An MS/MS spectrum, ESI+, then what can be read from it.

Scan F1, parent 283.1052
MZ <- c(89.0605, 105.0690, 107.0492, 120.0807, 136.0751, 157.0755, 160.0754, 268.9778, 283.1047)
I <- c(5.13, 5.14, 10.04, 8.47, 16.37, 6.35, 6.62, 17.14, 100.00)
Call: The ion is C14H16N2NaO3+. Likely class: Carboxylic acids and derivatives. Another ion of the same compound would help confirm this. RT 1.5 min.
Fragment ions: 283.1047 precursor; 160.0754 C10H10NO+ (C4H6NNaO2 lost); 157.0755 C10H9N2+ (C4H7NaO3 lost); 136.0751 C8H10NO+ (C6H6NNaO2 lost); 120.0807 C8H10N+ (C6H6NNaO3 lost); 107.0492 C7H7O+ (C7H9N2NaO2 lost)

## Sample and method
Sample origin: Bacillus subtilis
This injection: treatment: sulfadimethoxine
Title: ChemProp2-Xenobiotic Metabolism
Tags: xenobiotic, sulfamethoxazole, sulfadimethoxine, asulam
